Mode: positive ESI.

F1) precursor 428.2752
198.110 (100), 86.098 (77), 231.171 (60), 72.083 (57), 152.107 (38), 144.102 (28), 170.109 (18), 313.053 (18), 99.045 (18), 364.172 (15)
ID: Fragments with one fitting formula: 99.045 C5H7O2+. It comes off at 15.5 min.

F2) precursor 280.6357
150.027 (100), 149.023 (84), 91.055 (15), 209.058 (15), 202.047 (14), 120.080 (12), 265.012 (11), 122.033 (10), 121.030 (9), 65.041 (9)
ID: Not annotated. It comes off at 15.5 min.

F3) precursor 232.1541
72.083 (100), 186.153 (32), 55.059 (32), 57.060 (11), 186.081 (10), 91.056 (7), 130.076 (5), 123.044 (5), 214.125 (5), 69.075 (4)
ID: Best ion formula, uncertain: C11H22NO4+. Another ion of the same compound would help confirm this. Some main peaks are unassigned, so the spectrum may be mixed. It comes off at 15.5 min.

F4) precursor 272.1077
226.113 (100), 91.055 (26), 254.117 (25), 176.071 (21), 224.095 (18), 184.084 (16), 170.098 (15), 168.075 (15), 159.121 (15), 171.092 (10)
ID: Fragments with one fitting formula: 170.098 C12H12N+, 91.055 C7H7+. It comes off at 15.5 min.

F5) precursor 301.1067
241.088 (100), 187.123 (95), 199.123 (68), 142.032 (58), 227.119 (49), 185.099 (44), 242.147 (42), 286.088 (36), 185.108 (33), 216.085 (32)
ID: Unknown. It comes off at 15.5 min.

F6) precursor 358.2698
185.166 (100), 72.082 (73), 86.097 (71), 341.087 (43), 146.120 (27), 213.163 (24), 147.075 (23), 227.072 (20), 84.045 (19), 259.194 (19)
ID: Best ion formula, uncertain: C18H36N3O4+. It comes off at 15.5 min.
Peak assignments: m/z 84.045 C4H6NO+; m/z 86.097 C5H12N+; m/z 185.166 C10H21N2O+; m/z 213.163 C16H21+; m/z 259.194 C17H25NO+•

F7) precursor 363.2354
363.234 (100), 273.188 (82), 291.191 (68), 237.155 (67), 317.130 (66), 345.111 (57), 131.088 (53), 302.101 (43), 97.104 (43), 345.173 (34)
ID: No confident match or formula. It comes off at 15.5 min.

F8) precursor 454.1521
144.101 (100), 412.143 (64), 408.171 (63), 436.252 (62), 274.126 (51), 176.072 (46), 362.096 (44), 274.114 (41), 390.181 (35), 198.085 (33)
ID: Losses from the precursor: C2H2O to 412.143. It comes off at 15.5 min.

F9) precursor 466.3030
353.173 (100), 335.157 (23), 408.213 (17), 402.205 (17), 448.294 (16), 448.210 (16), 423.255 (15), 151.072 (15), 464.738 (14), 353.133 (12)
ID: Losses from the precursor: H2O to 448.294. It comes off at 15.5 min.

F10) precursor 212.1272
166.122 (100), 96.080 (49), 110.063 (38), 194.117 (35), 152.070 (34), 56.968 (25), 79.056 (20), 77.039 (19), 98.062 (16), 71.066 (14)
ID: Likely formula C11H17NO3 ([M+H]+, ion C11H18NO3+). It comes off at 15.5 min.
Peak assignments: m/z 77.039 C6H5+; m/z 152.070 C8H10NO2+ (loss of C3H8O); m/z 166.122 C10H16NO+ (loss of CH2O2); m/z 194.117 C11H16NO2+ (loss of H2O)

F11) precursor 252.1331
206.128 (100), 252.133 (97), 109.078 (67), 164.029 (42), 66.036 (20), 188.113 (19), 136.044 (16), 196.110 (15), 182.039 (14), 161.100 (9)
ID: Losses from the precursor: CH2O2 to 206.128. It comes off at 15.5 min.

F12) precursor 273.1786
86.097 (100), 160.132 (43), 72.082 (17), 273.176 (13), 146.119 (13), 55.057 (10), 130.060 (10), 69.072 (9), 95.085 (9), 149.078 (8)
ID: Fragments with one fitting formula: 146.119 C7H16NO2+, 86.097 C5H12N+. It comes off at 15.5 min.

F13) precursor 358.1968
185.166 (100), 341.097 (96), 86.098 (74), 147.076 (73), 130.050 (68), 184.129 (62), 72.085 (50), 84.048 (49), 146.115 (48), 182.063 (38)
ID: Likely formula C16H27N3O6 ([M+H]+, ion C16H28N3O6+). It comes off at 15.5 min.

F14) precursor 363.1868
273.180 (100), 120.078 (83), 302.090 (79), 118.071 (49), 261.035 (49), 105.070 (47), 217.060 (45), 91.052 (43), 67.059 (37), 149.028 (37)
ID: Fragments with one fitting formula: 105.070 C8H9+. It comes off at 15.5 min.

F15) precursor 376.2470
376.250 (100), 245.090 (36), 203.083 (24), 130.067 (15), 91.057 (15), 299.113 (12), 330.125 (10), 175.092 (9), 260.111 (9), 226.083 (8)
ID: No annotation. It comes off at 15.5 min.

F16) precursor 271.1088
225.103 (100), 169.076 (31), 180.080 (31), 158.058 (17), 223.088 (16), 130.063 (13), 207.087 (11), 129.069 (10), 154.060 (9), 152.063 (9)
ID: Best ion formula, uncertain: C15H15N2O3+. This scan alone may not settle the call. It comes off at 15.6 min.
Ranked candidates for C15H14N2O3 [M+H]+: 0.18 Cuscutamine, O=C(O)C1Cc2c([nH]c3ccccc23)C2CCC(=O)N12; 0.03 O=C(O)C1c2[nH]c3ccccc3c2C2CCCN1C2=O; 0.79 none of these
Peak assignments: m/z 169.076 C11H9N2+; m/z 180.080 C13H10N+ (loss of C2H5NO3); m/z 223.088 C14H11N2O+ (loss of CH4O2); m/z 225.103 C14H13N2O+ (loss of CH2O2)

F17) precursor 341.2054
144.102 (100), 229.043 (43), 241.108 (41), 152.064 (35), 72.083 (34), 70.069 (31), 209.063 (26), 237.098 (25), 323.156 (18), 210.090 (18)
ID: Composition C17H29N2O5+; not identified further. This scan alone may not settle the call. It comes off at 15.6 min.

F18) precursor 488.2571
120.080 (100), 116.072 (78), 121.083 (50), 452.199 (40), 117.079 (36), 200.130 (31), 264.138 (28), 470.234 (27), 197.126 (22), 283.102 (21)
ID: Composition C25H35N4O6+; not identified further. The selected precursor is its M+1 isotope peak. It comes off at 15.6 min.

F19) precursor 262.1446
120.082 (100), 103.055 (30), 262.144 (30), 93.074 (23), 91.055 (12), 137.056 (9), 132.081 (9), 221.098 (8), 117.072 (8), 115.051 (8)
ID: Best ion formula, uncertain: C15H20NO3+. It comes off at 15.6 min.
Peak assignments: m/z 91.055 C7H7+; m/z 103.055 C8H7+; m/z 120.082 C8H10N+; m/z 132.081 C9H10N+; m/z 262.144 precursor

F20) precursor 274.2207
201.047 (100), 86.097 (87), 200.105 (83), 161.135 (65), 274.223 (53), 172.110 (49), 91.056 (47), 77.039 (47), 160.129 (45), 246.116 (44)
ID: Fragments with one fitting formula: 86.097 C5H12N+. It comes off at 15.6 min.

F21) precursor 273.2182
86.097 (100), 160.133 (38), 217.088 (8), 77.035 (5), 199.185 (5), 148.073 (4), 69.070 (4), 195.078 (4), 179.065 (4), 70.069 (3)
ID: Tentative formulas, best first: C14H29N2O3+ (47% of fragment height). Fragments with one fitting formula: 86.097 C5H12N+. It comes off at 15.6 min.

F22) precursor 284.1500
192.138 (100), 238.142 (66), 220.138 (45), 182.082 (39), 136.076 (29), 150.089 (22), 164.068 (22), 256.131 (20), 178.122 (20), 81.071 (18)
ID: Losses from the precursor: C8H13NO5 to 81.071. Fragments with one fitting formula: 136.076 C8H10NO+. It comes off at 15.6 min.

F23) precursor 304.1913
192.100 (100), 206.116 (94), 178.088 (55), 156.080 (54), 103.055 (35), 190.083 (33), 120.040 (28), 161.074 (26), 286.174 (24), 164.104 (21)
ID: Fragments with one fitting formula: 103.055 C8H7+. It comes off at 15.6 min.

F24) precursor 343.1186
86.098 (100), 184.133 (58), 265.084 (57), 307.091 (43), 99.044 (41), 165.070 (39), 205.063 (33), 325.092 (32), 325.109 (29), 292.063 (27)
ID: Losses from the precursor: H2O to 325.109. It comes off at 15.6 min.

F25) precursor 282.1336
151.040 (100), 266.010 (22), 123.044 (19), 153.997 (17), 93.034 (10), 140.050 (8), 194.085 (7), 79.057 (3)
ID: Best ion formula, uncertain: C14H20NO5+. It comes off at 15.6 min.
Peak assignments: m/z 93.034 C6H5O+; m/z 123.044 C7H7O2+; m/z 140.050 C10H6N+; m/z 151.040 C8H7O3+

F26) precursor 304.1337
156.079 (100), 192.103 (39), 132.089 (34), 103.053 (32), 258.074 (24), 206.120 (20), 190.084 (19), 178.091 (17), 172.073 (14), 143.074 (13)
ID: Unknown. It comes off at 15.6 min.

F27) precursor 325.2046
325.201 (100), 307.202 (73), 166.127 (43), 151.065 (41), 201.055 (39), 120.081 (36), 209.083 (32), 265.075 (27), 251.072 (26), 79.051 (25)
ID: Fragments with one fitting formula: 120.081 C8H10N+. It comes off at 15.6 min.

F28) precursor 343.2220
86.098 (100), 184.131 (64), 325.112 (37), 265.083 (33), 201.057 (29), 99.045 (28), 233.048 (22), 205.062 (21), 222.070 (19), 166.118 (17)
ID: Best ion formula, uncertain: C17H31N2O5+. Some main peaks are unassigned, so the spectrum may be mixed. It comes off at 15.6 min.

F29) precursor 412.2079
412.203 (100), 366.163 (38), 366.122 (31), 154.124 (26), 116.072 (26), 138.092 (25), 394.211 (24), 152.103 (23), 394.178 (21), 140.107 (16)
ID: Fragments with one fitting formula: 154.124 C9H16NO+. It comes off at 15.6 min.

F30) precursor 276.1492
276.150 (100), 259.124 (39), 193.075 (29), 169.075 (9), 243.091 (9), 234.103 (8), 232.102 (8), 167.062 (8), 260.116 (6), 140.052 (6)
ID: Losses from the precursor: NH3 to 259.124, C3H6 to 234.103. It comes off at 15.6 min.

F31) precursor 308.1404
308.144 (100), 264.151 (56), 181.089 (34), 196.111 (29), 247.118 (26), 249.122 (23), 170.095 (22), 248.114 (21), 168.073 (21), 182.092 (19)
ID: Losses from the precursor: CO2 to 264.151. It comes off at 15.6 min.

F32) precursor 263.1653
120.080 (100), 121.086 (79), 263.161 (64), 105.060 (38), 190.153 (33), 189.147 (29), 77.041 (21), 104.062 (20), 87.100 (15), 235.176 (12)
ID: No annotation. It comes off at 15.7 min.

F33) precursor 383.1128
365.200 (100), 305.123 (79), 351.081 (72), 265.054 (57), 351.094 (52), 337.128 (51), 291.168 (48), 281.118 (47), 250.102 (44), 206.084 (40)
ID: Best ion formula, uncertain: C21H19O7+. Another ion of the same compound would help confirm this. It comes off at 15.7 min.

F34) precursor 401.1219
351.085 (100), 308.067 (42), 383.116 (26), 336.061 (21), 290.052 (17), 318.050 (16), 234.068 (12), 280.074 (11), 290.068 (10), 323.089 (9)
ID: Best ion formula, uncertain: C21H21O8+. It comes off at 15.7 min.
Peak assignments: m/z 234.068 C16H10O2+•; m/z 280.074 C17H12O4+•; m/z 308.067 C18H12O5+•; m/z 336.061 C19H12O6+•; m/z 351.085 C20H15O6+ (loss of CH6O2); m/z 383.116 C21H19O7+ (loss of H2O)

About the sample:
Source given for the study: vinegar
Instrument: Agilent 5977B,  TripleTOF5600
Material: commercial vinegar
Title: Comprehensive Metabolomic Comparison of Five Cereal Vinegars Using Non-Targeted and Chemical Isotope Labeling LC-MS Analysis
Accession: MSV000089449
